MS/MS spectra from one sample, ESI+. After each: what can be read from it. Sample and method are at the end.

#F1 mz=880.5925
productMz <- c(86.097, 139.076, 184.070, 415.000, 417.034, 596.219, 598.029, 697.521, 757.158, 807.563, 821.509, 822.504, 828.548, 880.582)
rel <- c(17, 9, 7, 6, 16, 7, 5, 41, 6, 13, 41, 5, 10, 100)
ion <- c("C5H12N+", "C8H11O2+", NA, NA, NA, NA, NA, "C47H69O4+", NA, NA, "C47H75NaO8P+ (loss of C3H9N)", "C46H74NNaO8P+ (loss of C4H10)", NA, "C50H84NNaO8P+ precursor")
Which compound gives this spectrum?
Likely formula C50H84NO8P ([M+Na]+, ion C50H84NNaO8P+). Likely class: Glycerophospholipids. A better scan would help confirm this. Eluted at 375 s.

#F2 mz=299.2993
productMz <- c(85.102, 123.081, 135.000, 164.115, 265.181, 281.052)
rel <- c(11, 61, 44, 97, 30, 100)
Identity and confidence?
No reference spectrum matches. Formula: undetermined. Small ions: 85.102 C6H13+. Eluted at 283 s.

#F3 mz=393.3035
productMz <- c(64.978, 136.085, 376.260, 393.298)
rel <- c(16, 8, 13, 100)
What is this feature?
Tentative composition C22H42NaO4+. A better scan would help confirm this. Eluted at 297 s.

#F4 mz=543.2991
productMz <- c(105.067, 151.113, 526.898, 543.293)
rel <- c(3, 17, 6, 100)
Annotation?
The ion is C29H44NaO8+. Another ion of the same compound would help confirm this. Eluted at 329 s.

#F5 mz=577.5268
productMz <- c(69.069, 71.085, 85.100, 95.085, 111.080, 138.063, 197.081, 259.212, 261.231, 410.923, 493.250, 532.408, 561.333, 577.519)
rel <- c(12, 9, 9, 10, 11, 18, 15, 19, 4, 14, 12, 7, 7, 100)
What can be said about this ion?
Tentative composition C37H69O4+. A better scan would help confirm this. Eluted at 354 s.

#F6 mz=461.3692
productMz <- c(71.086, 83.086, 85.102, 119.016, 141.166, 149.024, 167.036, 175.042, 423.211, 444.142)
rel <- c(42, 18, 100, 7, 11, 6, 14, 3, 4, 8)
ion <- c("C5H11+", "C6H11+", "C6H13+", NA, NA, "C8H5O3+", NA, NA, NA, NA)
Annotation?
Tentative composition C29H49O4+. A better scan would help confirm this. Eluted at 346 s.
Ranked candidates for C29H48O4 [M+H]+: CC(C)CCCCCCCCCCOC(=O)c1ccccc1C(=O)OCCCCCC(C)C, p=0.11; 1-O-decyl 2-O-undecyl benzene-1,2-dicarboxylate, CCCCCCCCCCCOC(=O)c1ccccc1C(=O)OCCCCCCCCCC, p=0.07; CC(C)CCCCCCCCOC(=O)c1ccccc1C(=O)OCCCCCCCC(C)C, p=0.05; 2-(18-methylicosoxycarbonyl)benzoic acid, CCC(C)CCCCCCCCCCCCCCCCCOC(=O)c1ccccc1C(=O)O, p=0.03; 1-O-decyl 2-O-(9-methyldecyl) benzene-1,2-dicarboxylate, CCCCCCCCCCOC(=O)c1ccccc1C(=O)OCCCCCCCCC(C)C, p=0.03; something else, p=0.71

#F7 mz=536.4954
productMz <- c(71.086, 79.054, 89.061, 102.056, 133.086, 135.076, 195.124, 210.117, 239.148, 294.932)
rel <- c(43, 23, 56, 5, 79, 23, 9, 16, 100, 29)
ion <- c("C5H11+", "C6H7+", NA, NA, NA, NA, NA, NA, "C10H23O6+", NA)
What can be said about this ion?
Likely formula C30H62O6 ([M+NH4]+, ion C30H66NO6+). Eluted at 325 s.
Ranked candidates for C30H62O6 [M+NH4]+: CCCCCCCCCCOCCOCCOCCOCCOCCOCCCCCCCCCC, p=0.25; CCCCCCCCCCCCCCCCCCCCOCCOCCOCCOCCOCCO (in silico), p=0.10; something else, p=0.65

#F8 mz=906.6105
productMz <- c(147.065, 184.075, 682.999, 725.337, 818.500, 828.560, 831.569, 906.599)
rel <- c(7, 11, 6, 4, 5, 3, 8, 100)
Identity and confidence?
Tentative composition C47H89NO13P+. Another ion of the same compound would help confirm this. Eluted at 363 s.

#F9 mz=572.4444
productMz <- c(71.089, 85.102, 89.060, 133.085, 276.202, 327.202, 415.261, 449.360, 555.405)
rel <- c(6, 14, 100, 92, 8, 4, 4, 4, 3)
ion <- c(NA, "C6H13+", "C4H9O2+", "C6H13O3+", NA, "C14H31O8+", NA, NA, NA)
Best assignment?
[M+NH4]+ of C28H58O10; a weak lead is CCCCCCCCCCOCCOCCOCCOCCOCCOCCOCCOCCOCCO or something close to it. Likely class: Organooxygen compounds. Eluted at 378 s.
Ranked candidates for C28H58O10 [M+NH4]+: CCCCCCCCCCOCCOCCOCCOCCOCCOCCOCCOCCOCCO, p=0.31; CC(C)CCCCCCCOCCOCCOCCOCCOCCOCCOCCOCCOCCO, p=0.04; something else, p=0.65

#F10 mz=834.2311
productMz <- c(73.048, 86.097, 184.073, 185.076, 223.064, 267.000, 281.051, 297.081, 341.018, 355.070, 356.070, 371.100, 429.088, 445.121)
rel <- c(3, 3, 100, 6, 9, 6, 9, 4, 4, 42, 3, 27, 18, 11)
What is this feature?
Likely siloxane background ion. Eluted at 380 s.

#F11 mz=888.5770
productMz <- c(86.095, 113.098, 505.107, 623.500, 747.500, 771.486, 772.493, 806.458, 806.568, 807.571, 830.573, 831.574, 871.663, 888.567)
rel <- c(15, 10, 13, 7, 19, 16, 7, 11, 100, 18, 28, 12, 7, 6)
ion <- c("C5H12N+", NA, NA, NA, NA, NA, NA, NA, NA, NA, NA, NA, NA, "C48H84NNaO10P+ precursor")
Which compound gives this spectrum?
Tentative composition C48H84NNaO10P+. Another ion of the same compound would help confirm this. Eluted at 382 s.

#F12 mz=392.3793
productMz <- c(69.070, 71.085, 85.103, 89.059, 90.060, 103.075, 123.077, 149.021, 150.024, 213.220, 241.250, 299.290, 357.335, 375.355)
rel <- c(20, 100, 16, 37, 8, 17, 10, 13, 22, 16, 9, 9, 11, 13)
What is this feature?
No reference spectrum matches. Formula: undetermined. Small ions: 89.059 C4H9O2+, 71.085 C5H11+, 69.070 C5H9+. Eluted at 283 s.

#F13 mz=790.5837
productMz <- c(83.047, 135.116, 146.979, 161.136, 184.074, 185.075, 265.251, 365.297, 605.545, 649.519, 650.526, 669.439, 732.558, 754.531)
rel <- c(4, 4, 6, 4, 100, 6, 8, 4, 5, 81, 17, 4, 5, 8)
ion <- c(NA, NA, NA, NA, "C5H15NO4P+", NA, "C18H33O+", NA, NA, NA, "C39H73NO4P+", NA, NA, NA)
What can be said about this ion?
Probably PC O-38:7, C46H80NO7P, as [M+H]+. Eluted at 373 s.

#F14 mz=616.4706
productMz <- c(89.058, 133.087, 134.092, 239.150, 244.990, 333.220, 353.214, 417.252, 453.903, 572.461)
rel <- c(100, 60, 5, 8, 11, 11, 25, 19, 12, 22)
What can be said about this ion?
The ion is C30H66NO11+. A better scan would help confirm this. Eluted at 338 s.

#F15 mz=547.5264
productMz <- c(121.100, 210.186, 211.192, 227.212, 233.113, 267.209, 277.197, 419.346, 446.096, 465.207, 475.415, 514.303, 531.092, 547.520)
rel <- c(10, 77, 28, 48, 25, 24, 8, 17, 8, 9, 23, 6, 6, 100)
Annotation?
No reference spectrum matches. Formula candidates: C35H67N2O2+ 0.26. Small ions: 121.100 C9H13+. Eluted at 322 s.

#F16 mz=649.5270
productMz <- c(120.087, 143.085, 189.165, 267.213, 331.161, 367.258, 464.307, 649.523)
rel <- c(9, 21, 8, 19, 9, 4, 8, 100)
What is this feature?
Tentative composition C39H70NO6+. The selected precursor is its M+1 isotope peak. Eluted at 335 s.

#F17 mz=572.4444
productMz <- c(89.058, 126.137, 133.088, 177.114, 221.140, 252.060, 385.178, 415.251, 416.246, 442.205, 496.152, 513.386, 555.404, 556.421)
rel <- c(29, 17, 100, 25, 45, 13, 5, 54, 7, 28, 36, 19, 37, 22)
ion <- c(NA, NA, NA, "C11H15NO+•", "C13H19NO2+•", NA, NA, "C18H39O10+", "C17H38NO10+", NA, NA, NA, NA, NA)
Annotation?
Tentative composition C28H62NO10+. A better scan would help confirm this. Eluted at 280 s.

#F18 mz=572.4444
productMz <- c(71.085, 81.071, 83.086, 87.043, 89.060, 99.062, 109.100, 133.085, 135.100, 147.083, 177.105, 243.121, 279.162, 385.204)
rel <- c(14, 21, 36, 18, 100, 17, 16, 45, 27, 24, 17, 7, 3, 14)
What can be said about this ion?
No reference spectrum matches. Formula: undetermined. Small ions: 109.100 C8H13+, 89.060 C4H9O2+, 87.043 C4H7O2+, 83.086 C6H11+, 81.071 C6H9+, 71.085 C5H11+. Eluted at 344 s.

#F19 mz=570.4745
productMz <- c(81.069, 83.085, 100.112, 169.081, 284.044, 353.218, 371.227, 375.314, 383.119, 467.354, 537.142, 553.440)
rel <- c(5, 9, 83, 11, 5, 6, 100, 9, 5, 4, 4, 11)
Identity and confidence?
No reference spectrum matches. Formula: undetermined. Small ions: 100.112 C6H14N+, 83.085 C6H11+. Eluted at 327 s.

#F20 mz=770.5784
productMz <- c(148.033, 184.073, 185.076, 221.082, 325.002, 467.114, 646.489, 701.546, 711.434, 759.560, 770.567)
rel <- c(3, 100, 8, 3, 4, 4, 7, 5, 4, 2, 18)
ion <- c(NA, "C5H15NO4P+", NA, NA, NA, NA, NA, "C40H78O7P+ (loss of C3H3NO)", NA, NA, "C43H81NO8P+ precursor")
Annotation?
Tentative composition C43H81NO8P+. Likely class: Glycerophospholipids. Eluted at 374 s.

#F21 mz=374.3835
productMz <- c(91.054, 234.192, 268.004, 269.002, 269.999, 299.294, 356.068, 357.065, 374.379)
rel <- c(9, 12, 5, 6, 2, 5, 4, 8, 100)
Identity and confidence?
The ion is C26H48N+. A better scan would help confirm this. Eluted at 323 s.

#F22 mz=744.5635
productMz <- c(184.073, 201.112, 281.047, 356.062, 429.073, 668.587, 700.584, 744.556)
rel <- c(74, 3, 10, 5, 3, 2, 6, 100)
ion <- c("C5H15NO4P+", "C10H17O4+", NA, NA, NA, NA, NA, "C41H79NO8P+ precursor")
Annotation?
Tentative composition C41H79NO8P+. Likely class: Glycerophospholipids. A better scan would help confirm this. Eluted at 369 s.

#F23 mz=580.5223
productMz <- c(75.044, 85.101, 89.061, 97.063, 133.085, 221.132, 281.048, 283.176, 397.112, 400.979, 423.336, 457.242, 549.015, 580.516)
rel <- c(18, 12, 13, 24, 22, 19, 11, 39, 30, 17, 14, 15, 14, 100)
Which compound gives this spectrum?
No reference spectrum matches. Formula: undetermined. Small ions: 85.101 C6H13+, 75.044 C3H7O2+. Eluted at 316 s.

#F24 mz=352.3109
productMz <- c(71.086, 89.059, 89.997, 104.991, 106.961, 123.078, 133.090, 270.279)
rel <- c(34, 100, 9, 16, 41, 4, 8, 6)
ion <- c("C5H11+", NA, NA, NA, NA, NA, NA, "C17H36NO+ (loss of CH6O4)")
Which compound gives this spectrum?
Tentative composition C18H42NO5+. Eluted at 307 s.
Ranked candidates for C18H38O5 [M+NH4]+: 2-[2-[2-(2-decoxyethoxy)ethoxy]ethoxy]ethanol, CCCCCCCCCCOCCOCCOCCOCCO, p=0.06; 2-[2-[2-(2-decan-2-yloxyethoxy)ethoxy]ethoxy]ethanol, CCCCCCCCC(C)OCCOCCOCCOCCO, p=0.05; 2-[2-[2-[2-(4-ethyloctoxy)ethoxy]ethoxy]ethoxy]ethanol, CCCCC(CC)CCCOCCOCCOCCOCCO, p=0.04; 2-[2-[2-[2-(3-methylnonoxy)ethoxy]ethoxy]ethoxy]ethanol, CCCCCCC(C)CCOCCOCCOCCOCCO, p=0.04; something else, p=0.81

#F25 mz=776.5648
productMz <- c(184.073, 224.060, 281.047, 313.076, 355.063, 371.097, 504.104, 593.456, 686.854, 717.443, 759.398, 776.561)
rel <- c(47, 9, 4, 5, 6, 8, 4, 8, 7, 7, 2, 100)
ion <- c("C5H15NO4P+", "C11H13O3P+•", NA, NA, NA, NA, NA, NA, NA, NA, NA, "C45H79NO7P+ precursor")
Annotation?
Tentative composition C45H79NO7P+. Eluted at 359 s.

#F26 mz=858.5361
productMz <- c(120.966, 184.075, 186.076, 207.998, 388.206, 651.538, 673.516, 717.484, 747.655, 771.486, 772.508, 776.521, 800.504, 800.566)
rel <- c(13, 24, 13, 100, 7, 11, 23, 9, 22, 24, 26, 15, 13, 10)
ion <- c(NA, "C12H10NO+", "C8H12NO4+", "C3H8NNaO6P+", NA, NA, NA, NA, NA, NA, NA, NA, NA, NA)
Best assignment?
Likely formula C46H78NO10P ([M+Na]+, ion C46H78NNaO10P+). Likely class: Glycerophospholipids. A better scan would help confirm this. Eluted at 353 s.

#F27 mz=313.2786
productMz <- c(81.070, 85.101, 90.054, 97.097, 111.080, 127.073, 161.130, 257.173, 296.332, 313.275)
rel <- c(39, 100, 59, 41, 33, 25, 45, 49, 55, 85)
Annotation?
Tentative composition C19H37O3+. The call may need more than this one scan. Eluted at 257 s.

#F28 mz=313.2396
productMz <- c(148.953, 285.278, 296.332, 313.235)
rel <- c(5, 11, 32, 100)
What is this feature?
Tentative composition C18H33O4+. Eluted at 316 s.

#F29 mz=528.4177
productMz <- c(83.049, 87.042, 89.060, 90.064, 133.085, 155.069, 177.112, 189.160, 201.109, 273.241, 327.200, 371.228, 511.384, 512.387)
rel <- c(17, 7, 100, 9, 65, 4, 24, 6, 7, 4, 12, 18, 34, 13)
ion <- c("C5H7O+", NA, "C4H9O2+", NA, "C6H13O3+", NA, "C8H17O4+", NA, NA, NA, "C14H31O8+", "C16H35O9+", "C26H55O9+ (loss of NH3)", NA)
Which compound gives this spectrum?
[M+NH4]+ of C26H54O9; a weak lead is CCCCCCCCCCOCCOCCOCCOCCOCCOCCOCCOCCO or something close to it. Likely class: Organooxygen compounds. Eluted at 362 s.
Ranked candidates for C26H54O9 [M+NH4]+: CCCCCCCCCCOCCOCCOCCOCCOCCOCCOCCOCCO, p=0.58; CC(C)CCCCCCCOCCOCCOCCOCCOCCOCCOCCOCCO, p=0.04; something else, p=0.38

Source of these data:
Mass spectrometer: 6560 Q-TOF LC/MS
Study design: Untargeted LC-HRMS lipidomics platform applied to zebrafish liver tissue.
Run type: pooled QC
Study: Lipidomics of zebrafish liver tissues
Accession: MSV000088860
